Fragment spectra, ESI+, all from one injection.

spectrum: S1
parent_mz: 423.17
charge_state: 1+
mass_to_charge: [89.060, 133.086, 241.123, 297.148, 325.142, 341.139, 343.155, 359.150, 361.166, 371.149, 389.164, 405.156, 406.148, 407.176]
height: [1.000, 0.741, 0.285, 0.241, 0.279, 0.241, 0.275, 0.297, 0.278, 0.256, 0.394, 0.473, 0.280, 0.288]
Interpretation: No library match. No confident formula. Small ions: 133.086 C6H13O3+, 89.060 C4H9O2+. Commonly read as 133.086 (polyethylene glycol unit), 89.060 (polyethylene glycol unit), though other structures fit. It comes off at 4.8 min.

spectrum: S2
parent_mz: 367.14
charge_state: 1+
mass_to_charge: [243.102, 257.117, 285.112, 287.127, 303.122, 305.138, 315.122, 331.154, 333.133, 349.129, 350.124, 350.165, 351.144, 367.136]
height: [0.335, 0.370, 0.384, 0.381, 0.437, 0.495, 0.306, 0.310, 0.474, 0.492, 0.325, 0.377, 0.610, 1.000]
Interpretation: Likely metal adduct ion. It comes off at 4.6 min.

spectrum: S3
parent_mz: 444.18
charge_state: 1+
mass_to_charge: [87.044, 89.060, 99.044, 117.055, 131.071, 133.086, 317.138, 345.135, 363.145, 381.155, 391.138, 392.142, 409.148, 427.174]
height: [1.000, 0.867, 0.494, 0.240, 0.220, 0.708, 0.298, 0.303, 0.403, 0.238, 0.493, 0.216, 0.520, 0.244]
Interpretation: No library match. No confident formula. Small ions: 131.071 C6H11O3+, 117.055 C5H9O3+, 99.044 C5H7O2+, 89.060 C4H9O2+, 87.044 C4H7O2+. Commonly read as 89.060 (polyethylene glycol unit), though other structures fit. It comes off at 4.7 min.

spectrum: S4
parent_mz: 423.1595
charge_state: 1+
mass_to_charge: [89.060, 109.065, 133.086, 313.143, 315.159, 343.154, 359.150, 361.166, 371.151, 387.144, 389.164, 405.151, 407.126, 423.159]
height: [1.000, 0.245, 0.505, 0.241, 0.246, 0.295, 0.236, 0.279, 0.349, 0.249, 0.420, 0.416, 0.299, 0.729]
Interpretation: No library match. No confident formula. Small ions: 109.065 C7H9O+, 89.060 C4H9O2+. Commonly read as 89.060 (polyethylene glycol unit), though other structures fit. It comes off at 4.9 min.

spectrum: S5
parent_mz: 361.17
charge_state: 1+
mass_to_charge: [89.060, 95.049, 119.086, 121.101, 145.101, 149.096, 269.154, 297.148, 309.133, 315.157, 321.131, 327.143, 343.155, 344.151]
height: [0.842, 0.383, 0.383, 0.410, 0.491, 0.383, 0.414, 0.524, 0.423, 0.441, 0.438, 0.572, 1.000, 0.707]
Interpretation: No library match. No confident formula. Small ions: 149.096 C10H13O+, 145.101 C11H13+, 121.101 C9H13+, 119.086 C9H11+, 95.049 C6H7O+, 89.060 C4H9O2+. Commonly read as 89.060 (polyethylene glycol unit), though other structures fit. It comes off at 4.8 min.

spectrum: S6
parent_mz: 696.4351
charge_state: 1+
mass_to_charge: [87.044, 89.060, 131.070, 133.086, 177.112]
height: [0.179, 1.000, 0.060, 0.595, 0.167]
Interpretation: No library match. No confident formula. Small ions: 133.086 C6H13O3+, 131.070 C6H11O3+, 89.060 C4H9O2+, 87.044 C4H7O2+. Commonly read as 133.086 (polyethylene glycol unit), 89.060 (polyethylene glycol unit), though other structures fit. It comes off at 4.8 min.

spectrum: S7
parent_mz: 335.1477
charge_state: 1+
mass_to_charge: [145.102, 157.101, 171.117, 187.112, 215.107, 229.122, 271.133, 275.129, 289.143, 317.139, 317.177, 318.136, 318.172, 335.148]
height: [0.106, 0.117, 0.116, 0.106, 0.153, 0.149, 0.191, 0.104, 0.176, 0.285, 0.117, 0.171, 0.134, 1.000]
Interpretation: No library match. No confident formula. Small ions: 171.117 C13H15+, 157.101 C12H13+, 145.102 C11H13+. It comes off at 4.9 min.

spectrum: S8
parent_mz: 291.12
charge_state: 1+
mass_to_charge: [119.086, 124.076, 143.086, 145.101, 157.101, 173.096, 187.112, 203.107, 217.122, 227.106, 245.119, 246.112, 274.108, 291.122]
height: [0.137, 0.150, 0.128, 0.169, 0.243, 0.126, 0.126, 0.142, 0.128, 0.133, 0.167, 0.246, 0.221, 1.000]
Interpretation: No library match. No confident formula. Small ions: 145.101 C11H13+, 124.076 C7H10NO+, 119.086 C9H11+. It comes off at 4.8 min.

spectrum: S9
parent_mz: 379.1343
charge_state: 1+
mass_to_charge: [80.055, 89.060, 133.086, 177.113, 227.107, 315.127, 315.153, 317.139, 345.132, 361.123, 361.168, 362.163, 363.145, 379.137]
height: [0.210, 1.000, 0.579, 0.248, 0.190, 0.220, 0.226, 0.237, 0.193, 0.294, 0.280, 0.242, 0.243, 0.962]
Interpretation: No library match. No confident formula. Small ions: 133.086 C6H13O3+, 89.060 C4H9O2+. Commonly read as 133.086 (polyethylene glycol unit), 89.060 (polyethylene glycol unit), though other structures fit. It comes off at 4.8 min.

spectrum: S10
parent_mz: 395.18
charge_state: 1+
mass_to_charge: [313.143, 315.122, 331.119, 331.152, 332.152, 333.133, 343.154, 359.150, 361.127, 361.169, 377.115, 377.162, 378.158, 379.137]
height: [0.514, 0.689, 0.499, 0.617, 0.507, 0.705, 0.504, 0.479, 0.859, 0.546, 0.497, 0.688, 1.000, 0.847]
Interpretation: Probably not a sample metabolite as such: calcium adduct ion, CaC13H34NO8Na+. It comes off at 4.6 min.

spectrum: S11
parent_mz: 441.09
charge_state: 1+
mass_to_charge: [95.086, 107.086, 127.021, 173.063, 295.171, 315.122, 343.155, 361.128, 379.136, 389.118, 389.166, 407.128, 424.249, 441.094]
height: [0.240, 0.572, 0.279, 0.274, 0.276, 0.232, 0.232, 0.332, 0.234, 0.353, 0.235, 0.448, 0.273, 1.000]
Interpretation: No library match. No confident formula. Small ions: 107.086 C8H11+, 95.086 C7H11+. It comes off at 4.6 min.

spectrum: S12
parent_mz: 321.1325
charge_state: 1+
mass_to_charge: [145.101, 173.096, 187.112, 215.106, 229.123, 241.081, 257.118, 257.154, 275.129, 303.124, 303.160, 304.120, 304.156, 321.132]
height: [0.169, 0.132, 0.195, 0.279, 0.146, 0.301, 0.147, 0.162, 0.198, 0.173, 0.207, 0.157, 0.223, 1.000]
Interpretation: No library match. No confident formula. Small ions: 145.101 C11H13+. It comes off at 4.9 min.

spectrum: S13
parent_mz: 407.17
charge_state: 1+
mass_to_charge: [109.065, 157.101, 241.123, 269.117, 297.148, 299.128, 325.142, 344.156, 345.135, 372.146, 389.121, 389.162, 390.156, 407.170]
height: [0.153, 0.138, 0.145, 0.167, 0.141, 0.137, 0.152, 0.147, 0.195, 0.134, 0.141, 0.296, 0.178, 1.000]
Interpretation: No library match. No confident formula. Small ions: 157.101 C12H13+, 109.065 C7H9O+. It comes off at 4.5 min.

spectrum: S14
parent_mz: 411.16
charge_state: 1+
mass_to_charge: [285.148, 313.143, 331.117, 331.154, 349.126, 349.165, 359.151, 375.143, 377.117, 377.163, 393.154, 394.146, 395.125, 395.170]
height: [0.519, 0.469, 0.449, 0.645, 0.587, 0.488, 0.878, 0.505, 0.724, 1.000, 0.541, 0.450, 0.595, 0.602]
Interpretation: Probably not a sample metabolite as such: calcium adduct ion, CaC15H33NO7S+. It comes off at 4.7 min.

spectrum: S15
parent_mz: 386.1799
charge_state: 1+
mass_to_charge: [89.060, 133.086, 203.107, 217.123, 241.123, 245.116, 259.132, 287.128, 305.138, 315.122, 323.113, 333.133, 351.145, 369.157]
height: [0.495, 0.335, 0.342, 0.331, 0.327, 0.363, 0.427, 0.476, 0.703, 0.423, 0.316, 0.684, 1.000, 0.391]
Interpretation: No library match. No confident formula. Small ions: 133.086 C6H13O3+, 89.060 C4H9O2+. Commonly read as 133.086 (polyethylene glycol unit), 89.060 (polyethylene glycol unit), though other structures fit. It comes off at 4.6 min.

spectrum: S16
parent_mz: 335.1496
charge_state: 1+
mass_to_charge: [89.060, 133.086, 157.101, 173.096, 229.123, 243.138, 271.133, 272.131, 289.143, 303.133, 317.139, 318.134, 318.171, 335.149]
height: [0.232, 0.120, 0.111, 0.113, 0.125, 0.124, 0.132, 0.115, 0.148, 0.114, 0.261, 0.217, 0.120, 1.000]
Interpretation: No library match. No confident formula. Small ions: 157.101 C12H13+, 133.086 C6H13O3+, 89.060 C4H9O2+. Commonly read as 133.086 (polyethylene glycol unit), 89.060 (polyethylene glycol unit), though other structures fit. It comes off at 4.5 min.

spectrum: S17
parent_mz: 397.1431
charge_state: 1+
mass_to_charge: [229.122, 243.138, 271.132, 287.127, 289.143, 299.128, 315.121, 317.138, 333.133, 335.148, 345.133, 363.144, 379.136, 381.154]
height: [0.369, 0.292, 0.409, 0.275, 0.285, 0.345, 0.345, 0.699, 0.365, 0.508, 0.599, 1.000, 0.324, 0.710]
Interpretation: Likely metal adduct ion. It comes off at 4.8 min.

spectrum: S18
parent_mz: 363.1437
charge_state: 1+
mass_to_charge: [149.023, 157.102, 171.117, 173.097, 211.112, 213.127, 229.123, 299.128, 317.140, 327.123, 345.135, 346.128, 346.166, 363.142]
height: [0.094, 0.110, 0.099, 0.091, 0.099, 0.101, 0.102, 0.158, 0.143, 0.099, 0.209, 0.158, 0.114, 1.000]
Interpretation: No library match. No confident formula. Small ions: 171.117 C13H15+, 157.102 C12H13+. It comes off at 4.6 min.

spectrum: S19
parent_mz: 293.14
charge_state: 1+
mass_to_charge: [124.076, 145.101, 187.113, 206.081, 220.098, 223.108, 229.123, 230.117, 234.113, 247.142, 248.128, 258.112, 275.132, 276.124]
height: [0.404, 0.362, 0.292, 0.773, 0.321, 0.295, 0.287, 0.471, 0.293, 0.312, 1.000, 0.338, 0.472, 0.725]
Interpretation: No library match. No confident formula. Small ions: 145.101 C11H13+, 124.076 C7H10NO+. It comes off at 4.6 min.

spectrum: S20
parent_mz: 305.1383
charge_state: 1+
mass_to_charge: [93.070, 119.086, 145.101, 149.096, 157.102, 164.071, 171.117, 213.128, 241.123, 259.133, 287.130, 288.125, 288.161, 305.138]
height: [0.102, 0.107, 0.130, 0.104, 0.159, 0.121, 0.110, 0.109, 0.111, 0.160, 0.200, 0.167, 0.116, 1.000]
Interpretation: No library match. No confident formula. Small ions: 171.117 C13H15+, 157.102 C12H13+, 149.096 C10H13O+, 145.101 C11H13+, 119.086 C9H11+, 93.070 C7H9+. It comes off at 4.7 min.

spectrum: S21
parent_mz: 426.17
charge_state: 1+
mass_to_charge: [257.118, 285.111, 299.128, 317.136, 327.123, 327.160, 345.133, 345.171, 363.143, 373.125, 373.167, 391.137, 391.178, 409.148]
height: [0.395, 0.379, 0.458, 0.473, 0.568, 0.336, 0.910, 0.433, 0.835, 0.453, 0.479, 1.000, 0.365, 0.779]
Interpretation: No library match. No confident formula. It comes off at 4.7 min.

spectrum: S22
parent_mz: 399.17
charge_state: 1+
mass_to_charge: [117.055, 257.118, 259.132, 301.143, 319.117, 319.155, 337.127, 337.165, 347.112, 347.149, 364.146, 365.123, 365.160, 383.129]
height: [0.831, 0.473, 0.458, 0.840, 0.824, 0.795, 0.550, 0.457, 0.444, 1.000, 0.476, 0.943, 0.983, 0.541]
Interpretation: Likely metal adduct ion. It comes off at 4.8 min.

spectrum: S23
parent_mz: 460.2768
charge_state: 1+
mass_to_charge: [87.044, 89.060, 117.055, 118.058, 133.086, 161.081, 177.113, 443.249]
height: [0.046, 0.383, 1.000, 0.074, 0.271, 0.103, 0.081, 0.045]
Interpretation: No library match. No confident formula. Small ions: 133.086 C6H13O3+, 117.055 C5H9O3+, 89.060 C4H9O2+. Commonly read as 133.086 (polyethylene glycol unit), 89.060 (polyethylene glycol unit), though other structures fit. It comes off at 4.6 min.

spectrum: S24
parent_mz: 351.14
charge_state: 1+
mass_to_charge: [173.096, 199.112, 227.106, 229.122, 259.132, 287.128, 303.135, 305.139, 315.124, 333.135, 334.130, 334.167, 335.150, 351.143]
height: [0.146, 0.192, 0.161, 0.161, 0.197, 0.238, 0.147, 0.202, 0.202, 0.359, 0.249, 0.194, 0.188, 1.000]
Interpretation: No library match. No confident formula. It comes off at 4.5 min.

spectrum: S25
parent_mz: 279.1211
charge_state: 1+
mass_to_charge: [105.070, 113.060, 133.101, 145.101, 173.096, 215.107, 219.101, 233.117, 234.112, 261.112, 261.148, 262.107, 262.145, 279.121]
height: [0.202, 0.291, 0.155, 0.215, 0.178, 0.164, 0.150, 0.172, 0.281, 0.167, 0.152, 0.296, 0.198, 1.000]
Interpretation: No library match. No confident formula. Small ions: 145.101 C11H13+, 133.101 C10H13+, 113.060 C6H9O2+, 105.070 C8H9+. It comes off at 4.8 min.

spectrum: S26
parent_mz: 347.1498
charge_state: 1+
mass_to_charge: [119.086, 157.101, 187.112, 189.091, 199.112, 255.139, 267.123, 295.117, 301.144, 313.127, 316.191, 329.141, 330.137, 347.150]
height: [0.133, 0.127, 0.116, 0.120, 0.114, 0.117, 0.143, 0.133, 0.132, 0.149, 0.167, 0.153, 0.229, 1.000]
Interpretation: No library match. No confident formula. Small ions: 157.101 C12H13+, 119.086 C9H11+. It comes off at 4.6 min.

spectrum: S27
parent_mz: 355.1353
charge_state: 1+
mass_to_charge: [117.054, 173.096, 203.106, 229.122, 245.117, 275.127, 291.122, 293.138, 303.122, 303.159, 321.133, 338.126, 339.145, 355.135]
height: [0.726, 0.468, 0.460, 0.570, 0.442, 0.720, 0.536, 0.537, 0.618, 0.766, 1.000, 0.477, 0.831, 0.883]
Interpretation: Probably not a sample metabolite as such: calcium adduct ion, CaC15H27N2O3S+. It comes off at 4.5 min.

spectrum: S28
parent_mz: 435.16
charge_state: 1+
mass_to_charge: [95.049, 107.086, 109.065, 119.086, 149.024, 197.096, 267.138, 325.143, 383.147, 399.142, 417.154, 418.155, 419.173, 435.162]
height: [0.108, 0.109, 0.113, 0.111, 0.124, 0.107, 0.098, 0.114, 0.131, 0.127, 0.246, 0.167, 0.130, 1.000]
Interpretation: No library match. No confident formula. Small ions: 119.086 C9H11+, 107.086 C8H11+, 95.049 C6H7O+. It comes off at 4.7 min.

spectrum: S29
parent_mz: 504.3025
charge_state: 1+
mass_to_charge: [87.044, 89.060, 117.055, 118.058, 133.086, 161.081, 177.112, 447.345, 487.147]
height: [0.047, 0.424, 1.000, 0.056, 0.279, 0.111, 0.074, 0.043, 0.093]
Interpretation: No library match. No confident formula. Small ions: 133.086 C6H13O3+, 117.055 C5H9O3+, 89.060 C4H9O2+. Commonly read as 133.086 (polyethylene glycol unit), 89.060 (polyethylene glycol unit), though other structures fit. It comes off at 4.8 min.

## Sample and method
Source given for the study: environmental samples
Instrument: Q Exactive
Preparation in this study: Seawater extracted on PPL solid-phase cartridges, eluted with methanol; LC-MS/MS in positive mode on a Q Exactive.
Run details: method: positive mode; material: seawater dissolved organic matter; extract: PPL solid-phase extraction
Title: Marine DOM Hawaii K-Bay Survey
Tags: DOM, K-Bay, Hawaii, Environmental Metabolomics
